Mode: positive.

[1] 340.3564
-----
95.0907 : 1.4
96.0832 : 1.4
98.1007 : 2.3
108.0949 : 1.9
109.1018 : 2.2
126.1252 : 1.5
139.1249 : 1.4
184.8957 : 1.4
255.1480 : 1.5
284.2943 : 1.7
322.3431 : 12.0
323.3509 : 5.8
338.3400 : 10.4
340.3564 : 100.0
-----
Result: Ion formula C22H46NO+; adduct and structure open. Observed at 9.4 min.

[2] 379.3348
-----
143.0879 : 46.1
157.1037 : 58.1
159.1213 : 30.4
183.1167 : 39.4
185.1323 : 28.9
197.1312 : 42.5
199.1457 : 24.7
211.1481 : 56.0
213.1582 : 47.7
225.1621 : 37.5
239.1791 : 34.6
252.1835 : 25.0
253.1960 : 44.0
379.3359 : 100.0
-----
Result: Best ion formula, uncertain: C28H43+. A better scan would help confirm this. Observed at 9.1 min.

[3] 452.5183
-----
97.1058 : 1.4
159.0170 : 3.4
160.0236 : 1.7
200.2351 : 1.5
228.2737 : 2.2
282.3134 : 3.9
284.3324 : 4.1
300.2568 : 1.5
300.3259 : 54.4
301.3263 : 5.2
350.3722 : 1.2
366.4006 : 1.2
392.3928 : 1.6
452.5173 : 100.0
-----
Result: Best ion formula, uncertain: C31H66N+. Observed at 9.0 min.

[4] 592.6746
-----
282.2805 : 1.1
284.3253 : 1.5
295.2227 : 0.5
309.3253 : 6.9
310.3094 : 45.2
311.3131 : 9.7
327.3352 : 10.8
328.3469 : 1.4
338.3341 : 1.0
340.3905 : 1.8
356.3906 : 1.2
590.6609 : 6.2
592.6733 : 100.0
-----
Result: Best ion formula, uncertain: C41H86N+. Observed at 9.4 min.

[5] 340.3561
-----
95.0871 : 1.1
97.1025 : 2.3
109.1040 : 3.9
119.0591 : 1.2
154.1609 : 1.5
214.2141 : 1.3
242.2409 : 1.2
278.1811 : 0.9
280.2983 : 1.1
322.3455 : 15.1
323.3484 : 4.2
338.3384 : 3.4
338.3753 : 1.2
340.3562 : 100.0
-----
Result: Best ion formula, uncertain: C22H46NO+. A better scan would help confirm this. Observed at 9.5 min.

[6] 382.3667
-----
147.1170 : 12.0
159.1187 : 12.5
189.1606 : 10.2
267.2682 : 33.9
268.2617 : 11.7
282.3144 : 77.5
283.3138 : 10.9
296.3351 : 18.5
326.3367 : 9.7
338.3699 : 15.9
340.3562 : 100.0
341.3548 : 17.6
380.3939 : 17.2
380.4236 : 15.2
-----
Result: Ion formula C24H48NO2+; adduct and structure open. A better scan would help confirm this. Observed at 9.3 min.

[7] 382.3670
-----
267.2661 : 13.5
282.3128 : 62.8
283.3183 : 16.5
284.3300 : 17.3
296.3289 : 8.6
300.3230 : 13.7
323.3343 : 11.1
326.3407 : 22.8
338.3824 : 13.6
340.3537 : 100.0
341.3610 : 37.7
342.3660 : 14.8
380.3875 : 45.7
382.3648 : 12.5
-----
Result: Ion formula C24H48NO2+; adduct and structure open. A better scan would help confirm this. Observed at 9.4 min.

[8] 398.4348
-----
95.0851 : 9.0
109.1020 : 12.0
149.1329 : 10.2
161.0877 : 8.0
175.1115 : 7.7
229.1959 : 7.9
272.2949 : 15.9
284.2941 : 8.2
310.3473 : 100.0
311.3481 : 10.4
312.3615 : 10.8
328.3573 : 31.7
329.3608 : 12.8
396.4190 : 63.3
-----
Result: Best ion formula, uncertain: C26H56NO+. Observed at 9.4 min.
Ranked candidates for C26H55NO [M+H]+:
  26-aminohexacosan-1-ol, NCCCCCCCCCCCCCCCCCCCCCCCCCCO: 18%
  1-aminohexacosan-2-ol, CCCCCCCCCCCCCCCCCCCCCCCCC(O)CN: 4%
  something else: 78%
Fragment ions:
  328.3573 C21H46NO+ (loss of C5H10)
  312.3615 C21H46N+ (loss of C5H10O)
  310.3473 C21H44N+ (loss of C5H12O)
  284.2941 C18H38NO+
  272.2949 C17H38NO+
  109.1020 C8H13+
  95.0851 C7H11+

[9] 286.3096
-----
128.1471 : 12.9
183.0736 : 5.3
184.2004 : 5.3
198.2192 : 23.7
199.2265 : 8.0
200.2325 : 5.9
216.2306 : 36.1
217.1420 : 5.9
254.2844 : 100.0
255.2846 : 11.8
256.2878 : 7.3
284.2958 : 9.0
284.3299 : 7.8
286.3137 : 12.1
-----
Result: Likely formula C18H39NO ([M+H]+, ion C18H40NO+). A better scan would help confirm this. Observed at 9.1 min.
Fragment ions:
  286.3137 C18H40NO+ precursor
  254.2844 C17H36N+ (loss of CH4O)

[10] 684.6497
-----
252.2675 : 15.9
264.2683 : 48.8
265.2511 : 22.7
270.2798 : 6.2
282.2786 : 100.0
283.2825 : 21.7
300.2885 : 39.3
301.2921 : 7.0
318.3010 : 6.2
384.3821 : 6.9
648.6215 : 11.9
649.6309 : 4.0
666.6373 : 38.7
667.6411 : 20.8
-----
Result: Best ion formula, uncertain: C42H86NO5+. The call may need more than this one scan. Observed at 9.2 min.
Fragment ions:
  666.6373 C42H84NO4+ (loss of H2O)
  318.3010 C18H40NO3+
  282.2786 C18H36NO+
  270.2798 C17H36NO+
  264.2683 C18H34N+

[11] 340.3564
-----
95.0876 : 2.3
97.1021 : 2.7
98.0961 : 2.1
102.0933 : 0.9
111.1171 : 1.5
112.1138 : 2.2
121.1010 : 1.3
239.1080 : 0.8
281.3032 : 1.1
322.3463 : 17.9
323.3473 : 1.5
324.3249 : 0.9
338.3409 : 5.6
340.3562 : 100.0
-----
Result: Likely formula C22H45NO ([M+H]+, ion C22H46NO+). Observed at 9.4 min.
Ranked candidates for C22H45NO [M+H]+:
  2-[[(Z)-icos-11-enyl]amino]ethanol, CCCCCCCCC=CCCCCCCCCCCNCCO: 28%
  3-(nonadec-1-enylamino)propan-1-ol, CCCCCCCCCCCCCCCCCC=CNCCCO: 6%
  CCCCCCCCCCCCCCCCC1CCC(O)C(C)N1 (in silico): 3%
  something else: 63%
Fragment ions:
  340.3562 C22H46NO+ precursor
  322.3463 C22H44N+ (loss of H2O)
  121.1010 C9H13+
  111.1171 C8H15+
  98.0961 C6H12N+
  97.1021 C7H13+

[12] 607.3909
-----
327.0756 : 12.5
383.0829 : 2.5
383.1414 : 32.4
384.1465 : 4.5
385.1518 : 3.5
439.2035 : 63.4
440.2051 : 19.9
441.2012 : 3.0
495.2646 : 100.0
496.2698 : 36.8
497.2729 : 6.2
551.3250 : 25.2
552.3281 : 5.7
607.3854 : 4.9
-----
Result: Best ion formula, uncertain: C38H56O4P+. A better scan would help confirm this. Observed at 9.6 min.
Fragment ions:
  495.2646 C30H40O4P+
  439.2035 C26H32O4P+
  383.1414 C22H24O4P+

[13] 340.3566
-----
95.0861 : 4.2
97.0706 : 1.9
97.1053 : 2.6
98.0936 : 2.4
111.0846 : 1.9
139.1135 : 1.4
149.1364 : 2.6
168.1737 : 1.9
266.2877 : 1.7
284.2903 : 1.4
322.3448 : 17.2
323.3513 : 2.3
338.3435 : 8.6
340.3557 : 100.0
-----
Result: Small ions: 95.0861 C7H11+. No formula scored well. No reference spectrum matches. Observed at 9.4 min.

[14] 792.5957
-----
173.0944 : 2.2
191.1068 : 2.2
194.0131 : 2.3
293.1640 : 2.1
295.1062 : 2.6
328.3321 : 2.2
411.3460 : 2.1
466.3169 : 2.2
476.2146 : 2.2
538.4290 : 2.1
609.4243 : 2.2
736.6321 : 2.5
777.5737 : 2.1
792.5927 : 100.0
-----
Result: Likely the lipid HexCer 38:2;O3 (C44H83NO9, [M+Na]+). Another ion of the same compound would help confirm this. Observed at 9.5 min.
Fragment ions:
  792.5927 C44H83NNaO9+ precursor
  777.5737 C43H80NNaO9+•
  295.1062 C14H17NO6+•
  293.1640 C16H23NO4+•
  191.1068 C12H15O2+
  173.0944 C10H14NaO+

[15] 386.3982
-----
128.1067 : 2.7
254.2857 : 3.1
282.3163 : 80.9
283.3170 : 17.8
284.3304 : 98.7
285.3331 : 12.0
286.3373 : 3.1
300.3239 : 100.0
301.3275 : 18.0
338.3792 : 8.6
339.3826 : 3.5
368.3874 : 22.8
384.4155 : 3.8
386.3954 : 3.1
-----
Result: Best ion formula, uncertain: C24H52NO2+. Another ion of the same compound would help confirm this. Observed at 9.4 min.
Fragment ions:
  338.3792 C23H48N+ (loss of CH4O2)
  284.3304 C19H42N+
  282.3163 C19H40N+

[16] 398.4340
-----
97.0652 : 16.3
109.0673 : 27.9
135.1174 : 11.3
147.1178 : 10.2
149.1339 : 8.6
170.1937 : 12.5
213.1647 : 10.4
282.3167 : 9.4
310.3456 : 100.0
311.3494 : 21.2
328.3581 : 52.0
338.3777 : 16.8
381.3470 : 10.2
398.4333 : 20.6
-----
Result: Best ion formula, uncertain: C26H56NO+. Observed at 9.6 min.

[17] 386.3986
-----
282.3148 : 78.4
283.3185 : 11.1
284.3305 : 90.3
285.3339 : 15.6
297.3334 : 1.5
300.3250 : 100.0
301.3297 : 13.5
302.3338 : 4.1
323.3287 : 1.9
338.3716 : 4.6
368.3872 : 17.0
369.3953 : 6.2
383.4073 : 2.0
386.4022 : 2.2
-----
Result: Best ion formula, uncertain: C24H52NO2+. Another ion of the same compound would help confirm this. Observed at 9.3 min.
Fragment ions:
  386.4022 C24H52NO2+ precursor
  284.3305 C19H42N+
  282.3148 C19H40N+

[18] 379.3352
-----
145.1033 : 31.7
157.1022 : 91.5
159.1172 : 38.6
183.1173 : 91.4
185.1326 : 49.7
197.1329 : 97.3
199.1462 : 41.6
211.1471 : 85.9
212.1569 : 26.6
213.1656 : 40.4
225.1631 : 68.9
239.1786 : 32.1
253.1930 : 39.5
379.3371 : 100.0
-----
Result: Likely formula C28H46O2 ([M+H-2H2O]+, ion C28H43+). Likely class: Steroids and steroid derivatives. Observed at 9.1 min.
Fragment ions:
  379.3371 C28H43+ precursor
  225.1631 C17H21+
  213.1656 C16H21+
  212.1569 C16H20+•
  197.1329 C15H17+
  185.1326 C14H17+
  183.1173 C14H15+
  159.1172 C12H15+
  157.1022 C12H13+

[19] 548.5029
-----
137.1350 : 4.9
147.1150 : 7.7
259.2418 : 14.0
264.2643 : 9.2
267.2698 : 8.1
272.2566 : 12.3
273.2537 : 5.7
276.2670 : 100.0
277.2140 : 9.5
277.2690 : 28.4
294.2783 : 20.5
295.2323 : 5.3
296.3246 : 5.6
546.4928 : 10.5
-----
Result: Ion formula C35H66NO3+; adduct and structure open. A better scan would help confirm this. Observed at 9.4 min.

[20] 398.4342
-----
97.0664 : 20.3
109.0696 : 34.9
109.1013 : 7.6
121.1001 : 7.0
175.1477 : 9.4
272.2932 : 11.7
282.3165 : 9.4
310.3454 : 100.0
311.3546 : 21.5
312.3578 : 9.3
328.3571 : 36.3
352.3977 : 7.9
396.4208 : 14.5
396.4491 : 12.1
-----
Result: Best ion formula, uncertain: C26H56NO+. A better scan would help confirm this. Observed at 9.5 min.

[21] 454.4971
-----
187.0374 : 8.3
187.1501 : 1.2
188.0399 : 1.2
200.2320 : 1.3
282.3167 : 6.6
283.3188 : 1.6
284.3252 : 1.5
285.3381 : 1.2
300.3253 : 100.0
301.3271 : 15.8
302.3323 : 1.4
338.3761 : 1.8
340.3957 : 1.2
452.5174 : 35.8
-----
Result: Best ion formula, uncertain: C30H64NO+. Observed at 9.2 min.
Fragment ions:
  300.3253 C19H42NO+
  282.3167 C19H40N+

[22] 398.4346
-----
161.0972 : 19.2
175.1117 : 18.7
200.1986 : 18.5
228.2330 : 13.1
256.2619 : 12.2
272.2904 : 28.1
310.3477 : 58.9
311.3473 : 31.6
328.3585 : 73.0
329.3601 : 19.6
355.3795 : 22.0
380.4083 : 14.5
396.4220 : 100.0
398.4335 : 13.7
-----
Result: Best ion formula, uncertain: C26H56NO+. Observed at 9.3 min.

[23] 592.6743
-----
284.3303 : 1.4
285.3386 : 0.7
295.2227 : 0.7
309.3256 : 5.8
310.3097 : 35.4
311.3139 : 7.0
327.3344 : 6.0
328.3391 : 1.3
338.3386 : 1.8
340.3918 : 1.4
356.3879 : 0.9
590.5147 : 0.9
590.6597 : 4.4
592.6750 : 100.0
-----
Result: Best ion formula, uncertain: C41H86N+. Observed at 9.4 min.

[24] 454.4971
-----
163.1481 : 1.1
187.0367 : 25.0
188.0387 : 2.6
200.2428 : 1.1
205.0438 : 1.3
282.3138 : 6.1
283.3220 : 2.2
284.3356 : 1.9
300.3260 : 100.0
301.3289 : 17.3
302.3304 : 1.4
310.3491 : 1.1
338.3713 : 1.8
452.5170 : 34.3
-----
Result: Best ion formula, uncertain: C30H64NO+. Observed at 9.2 min.
Fragment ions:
  300.3260 C19H42NO+

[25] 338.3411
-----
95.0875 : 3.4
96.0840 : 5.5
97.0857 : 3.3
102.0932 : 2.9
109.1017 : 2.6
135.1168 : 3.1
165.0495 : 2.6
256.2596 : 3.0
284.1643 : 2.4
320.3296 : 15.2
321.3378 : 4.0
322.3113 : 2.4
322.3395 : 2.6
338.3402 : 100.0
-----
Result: Small ions: 135.1168 C10H15+, 109.1017 C8H13+. No formula scored well. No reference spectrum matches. Observed at 9.1 min.

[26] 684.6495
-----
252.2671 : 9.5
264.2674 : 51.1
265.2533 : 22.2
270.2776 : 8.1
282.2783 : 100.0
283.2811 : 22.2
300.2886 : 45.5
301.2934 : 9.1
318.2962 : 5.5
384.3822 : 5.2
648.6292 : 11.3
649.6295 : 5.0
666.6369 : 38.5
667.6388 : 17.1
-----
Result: Best ion formula, uncertain: C42H86NO5+. The call may need more than this one scan. Observed at 9.2 min.

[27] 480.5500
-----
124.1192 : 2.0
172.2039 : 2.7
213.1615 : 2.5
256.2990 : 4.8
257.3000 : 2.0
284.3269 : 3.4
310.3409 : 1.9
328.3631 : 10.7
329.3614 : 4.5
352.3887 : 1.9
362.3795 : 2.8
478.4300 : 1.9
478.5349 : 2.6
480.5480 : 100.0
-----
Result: No formula scored well. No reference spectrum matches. Observed at 9.2 min.

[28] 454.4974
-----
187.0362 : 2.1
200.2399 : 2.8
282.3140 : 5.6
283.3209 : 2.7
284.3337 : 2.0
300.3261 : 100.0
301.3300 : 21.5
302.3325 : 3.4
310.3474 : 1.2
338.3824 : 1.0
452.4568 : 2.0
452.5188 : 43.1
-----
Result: Best ion formula, uncertain: C30H64NO+. Observed at 9.1 min.
Fragment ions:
  300.3261 C19H42NO+

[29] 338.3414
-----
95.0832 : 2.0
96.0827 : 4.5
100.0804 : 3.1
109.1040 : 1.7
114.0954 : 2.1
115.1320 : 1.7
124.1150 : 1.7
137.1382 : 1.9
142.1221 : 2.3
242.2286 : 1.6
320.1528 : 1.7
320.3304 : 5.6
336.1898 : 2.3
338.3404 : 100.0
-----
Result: Best ion formula, uncertain: C22H44NO+. Observed at 9.1 min.

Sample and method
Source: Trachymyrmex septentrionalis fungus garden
Acquired on: maXis
Material: fungus garden
Extract: dichloromethane:methanol 2:1
Method: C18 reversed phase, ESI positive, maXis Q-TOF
Project: 3D Trachymyrmex septentrionalis fungus garden deconstruction
Keywords: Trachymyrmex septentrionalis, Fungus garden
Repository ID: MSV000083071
